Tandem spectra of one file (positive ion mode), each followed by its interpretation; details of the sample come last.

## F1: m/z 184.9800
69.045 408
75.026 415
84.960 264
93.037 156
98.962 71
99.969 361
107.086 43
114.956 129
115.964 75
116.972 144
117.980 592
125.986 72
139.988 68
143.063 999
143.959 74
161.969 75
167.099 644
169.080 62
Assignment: Reads as inorganic or metal-containing ion. This scan alone may not settle the call. RT 14.1 min.

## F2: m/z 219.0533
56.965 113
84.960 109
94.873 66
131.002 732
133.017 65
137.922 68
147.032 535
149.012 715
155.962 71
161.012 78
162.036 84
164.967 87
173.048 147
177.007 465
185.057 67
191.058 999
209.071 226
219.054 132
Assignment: Reads as calcium adduct ion (CaC7H15O5+). RT 14.2 min.

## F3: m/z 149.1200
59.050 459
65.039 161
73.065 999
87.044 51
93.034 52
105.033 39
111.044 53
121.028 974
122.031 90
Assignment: Unassigned. RT 14.0 min.

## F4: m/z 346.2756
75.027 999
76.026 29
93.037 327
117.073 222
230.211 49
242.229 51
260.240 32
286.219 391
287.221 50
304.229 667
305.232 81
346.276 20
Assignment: Formula candidates: C19H40NO2S+ (score 0.26, explains 79%). Mass differences fit C3H6 to 304.229. RT 14.1 min.

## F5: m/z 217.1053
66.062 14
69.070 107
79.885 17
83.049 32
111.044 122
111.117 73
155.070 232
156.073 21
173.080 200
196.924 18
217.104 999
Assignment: Formula candidates: C10H17O5+ (score 0.51, explains 80%). If right, neutral C10H16O5, [M+H]+. Assuming C10H17O5+: assigned ions: 173.080 C8H13O4+, 155.070 C8H11O3+, 111.117 C8H15+, 111.044 C6H7O2+, 83.049 C5H7O+, 69.070 C5H9+. RT 13.9 min.

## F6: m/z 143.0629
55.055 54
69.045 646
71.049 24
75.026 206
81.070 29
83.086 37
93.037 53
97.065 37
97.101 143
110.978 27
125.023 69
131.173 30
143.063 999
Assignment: C6H11N2S+; most likely C6H10N2S as [M+H]+. No structure assigned. This scan alone may not settle the call. RT 13.9 min.
Candidates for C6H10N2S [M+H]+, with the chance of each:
3-imidazol-1-ylpropane-1-thiol, SCCCn1ccnc1 (0.39)
other (0.61)
Fragment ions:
143.063: C6H11N2S+ precursor
83.086: C6H11+ (N2S lost)
81.070: C6H9+ (H2N2S lost)
75.026: C3H7S+ (C3H4N2 lost)
69.045: C3H5N2+ (C3H6S lost)
55.055: C4H7+ (C2H4N2S lost)

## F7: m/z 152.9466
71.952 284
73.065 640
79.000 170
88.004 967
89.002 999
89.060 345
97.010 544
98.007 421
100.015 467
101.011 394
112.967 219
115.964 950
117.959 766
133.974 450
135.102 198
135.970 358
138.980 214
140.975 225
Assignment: Unknown. RT 14.2 min.

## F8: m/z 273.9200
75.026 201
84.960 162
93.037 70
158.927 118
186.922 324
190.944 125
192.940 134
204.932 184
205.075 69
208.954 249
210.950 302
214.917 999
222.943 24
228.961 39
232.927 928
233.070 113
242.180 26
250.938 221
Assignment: Reads as inorganic or metal-containing ion. RT 14.2 min.

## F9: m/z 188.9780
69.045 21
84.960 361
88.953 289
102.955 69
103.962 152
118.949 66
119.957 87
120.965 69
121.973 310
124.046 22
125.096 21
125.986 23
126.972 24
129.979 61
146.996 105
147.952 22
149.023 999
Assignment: Reads as inorganic or metal-containing ion. RT 14.2 min.

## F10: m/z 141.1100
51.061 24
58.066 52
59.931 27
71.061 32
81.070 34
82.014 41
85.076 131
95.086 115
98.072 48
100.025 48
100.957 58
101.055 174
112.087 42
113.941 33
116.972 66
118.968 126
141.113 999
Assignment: Ion formula C6H13N4+; adduct and structure open. RT 14.1 min.

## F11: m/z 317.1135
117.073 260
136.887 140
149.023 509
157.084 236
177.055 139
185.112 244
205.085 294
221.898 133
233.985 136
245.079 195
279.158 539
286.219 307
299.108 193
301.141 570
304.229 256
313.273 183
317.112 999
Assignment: Ion formula probably C16H22KO4+. Some main peaks are unassigned, so the spectrum may be mixed. RT 13.9 min.

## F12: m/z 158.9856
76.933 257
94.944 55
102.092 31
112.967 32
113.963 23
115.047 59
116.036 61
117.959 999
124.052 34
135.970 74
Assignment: Reads as inorganic or metal-containing ion. RT 14.2 min.

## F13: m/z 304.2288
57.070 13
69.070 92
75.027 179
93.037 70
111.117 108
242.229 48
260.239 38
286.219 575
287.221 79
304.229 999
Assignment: Formula candidates: C16H34NO2S+ (score 0.40, explains 68%). Mass differences fit H2O to 286.219. Fragments with one fitting formula: 111.117 C8H15+, 69.070 C5H9+. RT 13.9 min.

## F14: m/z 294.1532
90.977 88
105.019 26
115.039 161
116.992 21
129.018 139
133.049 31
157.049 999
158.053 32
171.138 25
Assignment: Likely Triethyl citrate, CCOC(=O)CC(O)(CC(=O)OCC)C(=O)OCC (C12H20O7, [M+NH4]+). Likely class: Carboxylic acids and derivatives. RT 14.0 min.
Candidates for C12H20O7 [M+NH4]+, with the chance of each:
Triethyl citrate, CCOC(=O)CC(O)(CC(=O)OCC)C(=O)OCC (0.88)
other (0.12)
Fragment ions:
157.049: C7H9O4+
129.018: C5H5O4+
115.039: C5H7O3+

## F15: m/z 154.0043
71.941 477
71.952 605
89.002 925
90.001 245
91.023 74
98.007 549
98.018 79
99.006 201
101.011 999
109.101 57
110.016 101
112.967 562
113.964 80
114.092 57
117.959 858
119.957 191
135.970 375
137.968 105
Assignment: No confident match or formula. RT 14.2 min.

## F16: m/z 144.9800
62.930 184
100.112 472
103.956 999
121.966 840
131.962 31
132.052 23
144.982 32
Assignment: Reads as inorganic or metal-containing ion. RT 14.1 min.

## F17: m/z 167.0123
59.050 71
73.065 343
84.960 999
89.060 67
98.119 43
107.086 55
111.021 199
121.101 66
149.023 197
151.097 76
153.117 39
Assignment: Reads as inorganic or metal-containing ion. This scan alone may not settle the call. RT 14.1 min.

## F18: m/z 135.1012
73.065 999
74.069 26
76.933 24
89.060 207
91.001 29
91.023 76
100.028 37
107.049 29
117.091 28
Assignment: Likely 2-(2-Ethoxyethoxy)ethanol, CCOCCOCCO (C6H14O3, [M+H]+). Likely class: Organooxygen compounds. This scan alone may not settle the call. RT 14.2 min.
Candidates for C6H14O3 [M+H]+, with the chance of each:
2-(2-Ethoxyethoxy)ethanol, CCOCCOCCO (0.71)
other (0.29)
Fragment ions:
89.060: C4H9O2+ (C2H6O lost)
73.065: C4H9O+ (piece *CCOCC)

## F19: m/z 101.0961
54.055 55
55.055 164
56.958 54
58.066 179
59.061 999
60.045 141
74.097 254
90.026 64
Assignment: Ion formula probably C6H13O+. This scan alone may not settle the call. Some main peaks are unassigned, so the spectrum may be mixed. RT 14.0 min.

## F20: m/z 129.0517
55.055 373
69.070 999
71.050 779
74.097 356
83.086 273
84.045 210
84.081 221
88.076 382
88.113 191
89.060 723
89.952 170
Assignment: Fragments with one fitting formula: 89.060 C4H9O2+, 84.045 C4H6NO+. RT 14.1 min.

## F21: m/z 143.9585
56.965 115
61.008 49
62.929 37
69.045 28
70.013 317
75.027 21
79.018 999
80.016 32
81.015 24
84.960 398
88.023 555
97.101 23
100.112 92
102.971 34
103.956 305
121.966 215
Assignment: Reads as inorganic or metal-containing ion. This scan alone may not settle the call. RT 14.2 min.

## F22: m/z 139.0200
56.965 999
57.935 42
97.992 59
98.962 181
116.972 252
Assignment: Reads as inorganic or metal-containing ion. RT 14.2 min.

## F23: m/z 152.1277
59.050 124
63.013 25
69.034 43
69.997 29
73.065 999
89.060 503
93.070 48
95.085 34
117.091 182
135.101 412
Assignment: Likely 2-(2-Ethoxyethoxy)ethanol, CCOCCOCCO (C6H14O3, [M+NH4]+). Likely class: Organooxygen compounds. RT 14.0 min.
Candidates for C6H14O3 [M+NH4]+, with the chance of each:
2-(2-Ethoxyethoxy)ethanol, CCOCCOCCO (0.81)
other (0.19)
Fragment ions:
135.101: C6H15O3+ (NH3 lost)
117.091: C6H13O2+ (H2O + NH3 lost)
89.060: C4H9O2+ (C2H9NO lost)
73.065: C4H9O+ (piece *CCOCC)
69.034: C4H5O+ (C2H13NO2 lost)
59.050: C3H7O+ (C3H11NO2 lost)

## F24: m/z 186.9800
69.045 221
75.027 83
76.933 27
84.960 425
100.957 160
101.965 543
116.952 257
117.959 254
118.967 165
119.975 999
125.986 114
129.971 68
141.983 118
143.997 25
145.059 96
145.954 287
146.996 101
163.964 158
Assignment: Reads as inorganic or metal-containing ion. RT 14.2 min.

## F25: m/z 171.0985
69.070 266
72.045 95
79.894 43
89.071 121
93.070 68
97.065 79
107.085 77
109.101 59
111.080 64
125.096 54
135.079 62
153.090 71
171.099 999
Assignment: Mass differences fit 2 H2O to 135.079. Fragments with one fitting formula: 97.065 C6H9O+. RT 13.9 min.

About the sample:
Organisms in the study include: Bacteria, Fungi
Mass spectrometer: Q Exactive Plus
Material: building material coupon swab
Setting: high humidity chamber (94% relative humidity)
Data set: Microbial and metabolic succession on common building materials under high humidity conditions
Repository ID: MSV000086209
